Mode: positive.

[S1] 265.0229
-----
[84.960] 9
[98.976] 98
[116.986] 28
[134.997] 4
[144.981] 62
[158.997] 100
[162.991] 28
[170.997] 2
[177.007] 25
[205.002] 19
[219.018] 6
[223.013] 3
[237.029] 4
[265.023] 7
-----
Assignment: Likely calcium adduct ion: CaC7H13O8+. Eluted at 35 s.

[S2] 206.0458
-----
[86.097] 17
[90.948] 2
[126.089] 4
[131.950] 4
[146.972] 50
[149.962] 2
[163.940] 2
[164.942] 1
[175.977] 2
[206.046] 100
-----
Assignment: Likely choline sulfate, C[N+](C)(C)CCOS(=O)(=O)[O-] (C5H13NO4S, [M+Na]+). Class: Organic sulfuric acids and derivatives. Eluted at 37 s.
Assigned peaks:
- 206.046 precursor
- 146.972 C2H4NaO4S+
- 126.089 C5H13NNaO+ (*OCC[N+](C)(C)C)
- 86.097 C5H12N+
Ranked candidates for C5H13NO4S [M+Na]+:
- choline sulfate, C[N+](C)(C)CCOS(=O)(=O)[O-] 0.80
- not listed 0.20

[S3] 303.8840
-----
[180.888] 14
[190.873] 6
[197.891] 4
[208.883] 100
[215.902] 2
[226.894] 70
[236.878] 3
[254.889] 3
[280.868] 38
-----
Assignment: Likely inorganic or metal-containing ion. Eluted at 45 s.

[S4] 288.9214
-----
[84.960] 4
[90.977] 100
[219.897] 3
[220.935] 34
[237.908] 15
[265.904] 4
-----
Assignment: Likely inorganic or metal-containing ion. Eluted at 32 s.

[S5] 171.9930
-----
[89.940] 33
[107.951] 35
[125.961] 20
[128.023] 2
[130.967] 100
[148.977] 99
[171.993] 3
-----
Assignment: Likely inorganic or metal-containing ion. Eluted at 36 s.

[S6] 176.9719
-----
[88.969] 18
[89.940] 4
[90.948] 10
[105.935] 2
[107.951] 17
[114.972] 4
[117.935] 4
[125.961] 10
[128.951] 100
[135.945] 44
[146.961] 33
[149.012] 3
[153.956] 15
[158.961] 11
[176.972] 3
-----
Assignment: Likely inorganic or metal-containing ion. Eluted at 22 s.

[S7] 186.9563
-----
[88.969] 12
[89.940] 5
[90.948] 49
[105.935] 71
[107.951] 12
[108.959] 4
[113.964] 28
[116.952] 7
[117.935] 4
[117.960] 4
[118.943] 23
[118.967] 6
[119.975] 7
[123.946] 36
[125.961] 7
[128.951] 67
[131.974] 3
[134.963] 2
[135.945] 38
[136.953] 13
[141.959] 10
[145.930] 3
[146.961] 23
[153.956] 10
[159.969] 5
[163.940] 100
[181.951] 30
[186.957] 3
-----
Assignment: Likely inorganic or metal-containing ion. Eluted at 19 s.

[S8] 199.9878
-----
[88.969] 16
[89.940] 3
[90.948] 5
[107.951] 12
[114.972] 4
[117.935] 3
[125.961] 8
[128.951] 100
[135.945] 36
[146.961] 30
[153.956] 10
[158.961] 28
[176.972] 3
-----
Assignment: Likely inorganic or metal-containing ion. Eluted at 36 s.

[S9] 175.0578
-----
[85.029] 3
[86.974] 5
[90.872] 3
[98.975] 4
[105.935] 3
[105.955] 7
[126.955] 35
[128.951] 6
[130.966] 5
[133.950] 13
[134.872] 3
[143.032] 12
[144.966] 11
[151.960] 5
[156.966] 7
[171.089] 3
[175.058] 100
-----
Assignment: Neutral losses: CH4O to 143.032. Eluted at 38 s.

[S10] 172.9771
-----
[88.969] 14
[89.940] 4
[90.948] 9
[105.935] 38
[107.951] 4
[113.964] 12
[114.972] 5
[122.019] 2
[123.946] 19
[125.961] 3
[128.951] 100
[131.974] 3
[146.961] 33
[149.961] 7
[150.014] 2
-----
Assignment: Likely inorganic or metal-containing ion. Eluted at 43 s.

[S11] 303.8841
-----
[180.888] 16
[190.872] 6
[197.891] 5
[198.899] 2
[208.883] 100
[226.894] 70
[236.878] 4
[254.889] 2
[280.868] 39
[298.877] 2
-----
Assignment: Likely inorganic or metal-containing ion. Eluted at 25 s.

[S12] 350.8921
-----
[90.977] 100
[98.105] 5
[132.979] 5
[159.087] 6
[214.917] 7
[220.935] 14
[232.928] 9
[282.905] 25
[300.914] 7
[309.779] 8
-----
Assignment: Likely inorganic or metal-containing ion. Eluted at 33 s.

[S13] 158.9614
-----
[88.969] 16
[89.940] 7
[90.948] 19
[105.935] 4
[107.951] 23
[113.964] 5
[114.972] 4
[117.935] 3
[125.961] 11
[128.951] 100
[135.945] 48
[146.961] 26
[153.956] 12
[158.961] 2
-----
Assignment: Likely inorganic or metal-containing ion. Eluted at 19 s.

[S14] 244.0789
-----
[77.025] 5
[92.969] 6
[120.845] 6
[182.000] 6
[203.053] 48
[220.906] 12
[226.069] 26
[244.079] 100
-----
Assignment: C8H15NNaO6+; most likely C8H15NO6 as [M+Na]+. No structure assigned. Eluted at 38 s.
Assigned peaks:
- 244.079 precursor
- 226.069 C8H13NNaO5+
- 203.053 C6H12NaO6+
Ranked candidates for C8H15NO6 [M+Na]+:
- N#CCC(O)C(O)C(O)C(O)C(O)CO (in silico) 0.14
- not listed 0.86

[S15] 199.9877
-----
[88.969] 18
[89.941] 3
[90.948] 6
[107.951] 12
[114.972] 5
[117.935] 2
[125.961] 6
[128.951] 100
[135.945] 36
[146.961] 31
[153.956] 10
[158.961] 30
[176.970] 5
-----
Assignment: Likely inorganic or metal-containing ion. Eluted at 66 s.

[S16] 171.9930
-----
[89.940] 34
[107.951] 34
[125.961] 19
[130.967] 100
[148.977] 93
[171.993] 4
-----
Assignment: Likely inorganic or metal-containing ion. Eluted at 57 s.

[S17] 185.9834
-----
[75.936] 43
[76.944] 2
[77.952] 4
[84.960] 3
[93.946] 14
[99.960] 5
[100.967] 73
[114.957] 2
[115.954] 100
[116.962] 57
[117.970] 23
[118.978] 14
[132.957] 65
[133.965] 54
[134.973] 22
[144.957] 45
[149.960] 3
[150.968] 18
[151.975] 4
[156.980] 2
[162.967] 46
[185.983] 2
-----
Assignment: Likely inorganic or metal-containing ion. Eluted at 31 s.

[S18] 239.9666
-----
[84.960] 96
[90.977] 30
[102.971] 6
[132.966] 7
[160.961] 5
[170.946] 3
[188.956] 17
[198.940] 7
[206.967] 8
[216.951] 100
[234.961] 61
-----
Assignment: Likely inorganic or metal-containing ion. Eluted at 32 s.

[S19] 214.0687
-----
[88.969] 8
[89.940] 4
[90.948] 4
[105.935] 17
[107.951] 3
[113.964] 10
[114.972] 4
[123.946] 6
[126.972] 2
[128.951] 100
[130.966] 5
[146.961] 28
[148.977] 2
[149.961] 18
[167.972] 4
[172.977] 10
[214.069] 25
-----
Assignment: Ion formula probably C7H13NNaO5+. Another ion of the same compound would help confirm this. Some main peaks are unassigned, so the spectrum may be mixed. Eluted at 53 s.

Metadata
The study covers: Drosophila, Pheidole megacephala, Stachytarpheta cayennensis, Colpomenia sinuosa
MS platform: Q Exactive
Preparation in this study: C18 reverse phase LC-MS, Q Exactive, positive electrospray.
Latitude and longitude as deposited: 21.63 N, 158.04 W
Method: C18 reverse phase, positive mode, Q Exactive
Extract: methanol-water (7:3)
Dataset: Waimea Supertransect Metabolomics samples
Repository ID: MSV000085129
